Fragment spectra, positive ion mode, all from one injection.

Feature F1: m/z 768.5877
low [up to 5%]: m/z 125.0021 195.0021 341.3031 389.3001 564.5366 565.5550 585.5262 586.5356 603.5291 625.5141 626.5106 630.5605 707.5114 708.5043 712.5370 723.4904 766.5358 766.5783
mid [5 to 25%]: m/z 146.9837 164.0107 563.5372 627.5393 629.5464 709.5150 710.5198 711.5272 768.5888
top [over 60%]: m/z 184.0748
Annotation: Likely the lipid PC O-36:4 (C44H82NO7P, [M+H]+). Estimated probability 0.82. Eluted at 793 s.
Assigned peaks: 146.9837: C4H4O4P+; 164.0107: C4H7NO4P+; 563.5372: C37H71O3+; 564.5366: C36H70NO3+; 627.5393: C41H71O4+; 709.5150: C41H74O7P+ (loss of C3H9N); 768.5888: precursor

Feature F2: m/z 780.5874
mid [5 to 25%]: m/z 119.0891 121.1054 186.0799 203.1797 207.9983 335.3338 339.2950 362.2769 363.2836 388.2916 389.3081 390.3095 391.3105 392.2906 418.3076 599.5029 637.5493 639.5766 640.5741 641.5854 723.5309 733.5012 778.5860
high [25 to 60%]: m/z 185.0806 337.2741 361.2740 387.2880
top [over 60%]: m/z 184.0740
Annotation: Tentative composition C45H83NO7P+. Class: Glycerophospholipids. Estimated probability 0.83. Eluted at 791 s.
Assigned peaks: 185.0806: C9H13O4+; 203.1797: C15H23+; 337.2741: C21H37O3+; 361.2740: C23H37O3+; 387.2880: C25H39O3+; 392.2906: C20H43NO4P+; 418.3076: C22H45NO4P+; 599.5029: C39H67O4+; 641.5854: C43H77O3+; 723.5309: C42H76O7P+ (loss of C3H7N)

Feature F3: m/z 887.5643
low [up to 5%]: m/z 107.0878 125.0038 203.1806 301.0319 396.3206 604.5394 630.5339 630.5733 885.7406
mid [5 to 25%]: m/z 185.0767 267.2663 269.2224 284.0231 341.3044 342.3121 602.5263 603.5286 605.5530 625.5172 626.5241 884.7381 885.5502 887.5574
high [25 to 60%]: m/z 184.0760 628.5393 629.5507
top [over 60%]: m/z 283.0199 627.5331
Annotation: A weak lead: PI 36:1, C45H85O13P, [M+Na]+. A better scan would help confirm this. Estimated probability 0.65. Eluted at 793 s.
Assigned peaks: 203.1806: C15H23+; 341.3044: C21H41O3+; 605.5530: C39H73O4+

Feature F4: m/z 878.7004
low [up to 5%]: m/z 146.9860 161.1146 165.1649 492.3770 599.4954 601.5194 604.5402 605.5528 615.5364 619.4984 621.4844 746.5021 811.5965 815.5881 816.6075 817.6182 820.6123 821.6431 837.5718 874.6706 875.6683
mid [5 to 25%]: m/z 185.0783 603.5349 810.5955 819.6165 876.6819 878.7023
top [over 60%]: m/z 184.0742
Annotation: Ion C52H97NO7P+, likely [M+H]+ of C52H96NO7P; structure open. Estimated probability 0.80. Eluted at 793 s.
Assigned peaks: 603.5349: C39H71O4+; 878.7023: precursor

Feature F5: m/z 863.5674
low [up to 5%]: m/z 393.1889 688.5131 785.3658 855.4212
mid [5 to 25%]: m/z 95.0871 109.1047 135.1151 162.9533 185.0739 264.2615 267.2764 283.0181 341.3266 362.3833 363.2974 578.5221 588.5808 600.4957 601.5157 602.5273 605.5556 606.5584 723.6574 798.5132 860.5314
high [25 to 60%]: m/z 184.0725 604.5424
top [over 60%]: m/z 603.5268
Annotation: Likely the lipid PI 36:2 (C45H83O13P, [M+H]+). A better scan would help confirm this. Estimated probability 0.73. Eluted at 797 s.
Assigned peaks: 602.5273: C39H70O4+•; 604.5424: C39H72O4+•

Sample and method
Organism: Homo sapiens
Mass spectrometer: maXis
Preparation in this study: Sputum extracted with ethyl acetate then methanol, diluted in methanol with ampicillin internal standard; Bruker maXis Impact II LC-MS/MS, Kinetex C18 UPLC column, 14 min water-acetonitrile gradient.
Extract: ethyl acetate and methanol
Method: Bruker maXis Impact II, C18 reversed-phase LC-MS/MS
Material: sputum
Clinical group: cystic fibrosis
Project: Longitudinal CF Sputum Samples
